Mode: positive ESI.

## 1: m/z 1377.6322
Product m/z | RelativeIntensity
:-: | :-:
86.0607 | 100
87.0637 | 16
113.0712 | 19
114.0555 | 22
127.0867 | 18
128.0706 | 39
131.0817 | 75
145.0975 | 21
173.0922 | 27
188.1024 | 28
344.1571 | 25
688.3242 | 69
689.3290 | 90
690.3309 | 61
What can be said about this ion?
Fragments with one fitting formula: 173.0922 C7H13N2O3+, 145.0975 C6H13N2O2+, 131.0817 C5H11N2O2+, 114.0555 C5H8NO2+, 113.0712 C5H9N2O+, 86.0607 C4H8NO+. Retention time: 240 s.

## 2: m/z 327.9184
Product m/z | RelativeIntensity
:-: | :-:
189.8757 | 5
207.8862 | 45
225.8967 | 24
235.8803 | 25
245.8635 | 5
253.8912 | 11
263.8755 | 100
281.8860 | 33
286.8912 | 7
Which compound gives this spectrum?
Likely inorganic or metal-containing ion. Confidence 0.80. Retention time: 601 s.

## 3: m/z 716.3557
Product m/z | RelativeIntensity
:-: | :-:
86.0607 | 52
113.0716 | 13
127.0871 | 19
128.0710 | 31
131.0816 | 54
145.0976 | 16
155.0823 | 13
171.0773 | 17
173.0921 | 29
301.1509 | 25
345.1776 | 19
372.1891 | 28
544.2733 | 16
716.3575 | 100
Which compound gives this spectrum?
Fragments with one fitting formula: 173.0921 C7H13N2O3+, 145.0976 C6H13N2O2+, 131.0816 C5H11N2O2+, 128.0710 C6H10NO2+, 127.0871 C6H11N2O+, 113.0716 C5H9N2O+, 86.0607 C4H8NO+. Tentative formulas, best first: C28H54N5O16+ (100% of fragment height). Retention time: 255 s.

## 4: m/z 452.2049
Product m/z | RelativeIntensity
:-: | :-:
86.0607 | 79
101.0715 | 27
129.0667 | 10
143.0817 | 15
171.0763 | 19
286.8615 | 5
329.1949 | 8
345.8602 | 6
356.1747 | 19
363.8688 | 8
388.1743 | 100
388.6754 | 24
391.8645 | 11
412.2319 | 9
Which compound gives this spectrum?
Fragments with one fitting formula: 171.0763 C7H11N2O3+, 143.0817 C6H11N2O2+, 101.0715 C4H9N2O+, 86.0607 C4H8NO+. Retention time: 67 s.

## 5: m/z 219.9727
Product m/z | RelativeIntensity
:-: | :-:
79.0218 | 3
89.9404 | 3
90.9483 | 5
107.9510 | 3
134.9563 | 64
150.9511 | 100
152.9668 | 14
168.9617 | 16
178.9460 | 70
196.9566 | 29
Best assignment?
Likely inorganic or metal-containing ion. Confidence 0.80. Retention time: 41 s.

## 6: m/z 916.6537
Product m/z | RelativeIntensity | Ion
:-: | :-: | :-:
81.0705 | 3 | 
83.0861 | 3 | 
87.0448 | 4 | C4H7O2+
89.0603 | 19 | C4H9O2+
95.0861 | 3 | 
97.1015 | 3 | 
133.0861 | 12 | C6H13O3+
135.1172 | 2 | 
177.1122 | 3 | 
309.2786 | 100 | C20H37O2+
353.3054 | 2 | 
Best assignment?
Likely CCCCCCCCC=CCCCCCCCC(=O)OCCOCCOCCOCCOCCOCCOCCOCCOCCOCCOCCOCCOCCOCCO or a close isomer (C46H90O16, [M+NH4]+). Confidence 0.75. Retention time: 532 s.
Chance of each structure for C46H90O16 [M+NH4]+: CCCCCCCCC=CCCCCCCCC(=O)OCCOCCOCCOCCOCCOCCOCCOCCOCCOCCOCCOCCOCCOCCO 0.75; other 0.25

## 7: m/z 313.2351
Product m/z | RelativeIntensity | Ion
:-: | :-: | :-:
77.9744 | 1 | 
77.9784 | 1 | 
83.0865 | 1 | 
91.0548 | 25 | C7H7+
149.0234 | 11 | 
277.2144 | 1 | 
313.2349 | 100 | precursor
What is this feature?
Ion C16H34NaO4+, likely [M+Na]+ of C16H34O4; structure open. Likely class: Organooxygen compounds. Another ion of the same compound would help confirm this. Confidence 0.80. Retention time: 484 s.

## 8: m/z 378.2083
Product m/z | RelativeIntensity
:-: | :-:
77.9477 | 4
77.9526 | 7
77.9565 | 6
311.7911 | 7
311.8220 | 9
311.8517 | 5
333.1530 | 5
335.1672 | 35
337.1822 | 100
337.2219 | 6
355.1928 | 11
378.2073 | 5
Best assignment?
Tentative formulas, best first: C21H32NO3S+ (47% of fragment height). Retention time: 537 s.

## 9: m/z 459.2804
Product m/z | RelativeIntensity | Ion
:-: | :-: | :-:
77.9839 | 3 | 
77.9881 | 4 | 
86.0607 | 2 | 
86.0968 | 4 | 
87.0447 | 8 | C4H7O2+
89.0603 | 100 | C4H9O2+
131.0702 | 3 | 
133.0860 | 66 | C6H13O3+
169.1338 | 3 | 
177.1119 | 12 | C8H17O4+
249.0652 | 2 | 
311.9307 | 4 | 
311.9650 | 5 | 
360.1911 | 2 | 
What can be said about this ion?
Likely decaethylene glycol, OCCOCCOCCOCCOCCOCCOCCOCCOCCOCCO (C20H42O11, [M+H]+). Likely class: Organooxygen compounds. Confidence 0.90. Retention time: 285 s.
Chance of each structure for C20H42O11 [M+H]+: decaethylene glycol, OCCOCCOCCOCCOCCOCCOCCOCCOCCOCCO 0.90; other 0.10

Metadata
Instrument: Q Exactive
Run details: material: siderophore standard mixture; treatment: no iron added; run type: standard; ph: 2
Data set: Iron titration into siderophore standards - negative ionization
Tags: siderophore, negative ionization mode, iron-binding, metal-binding
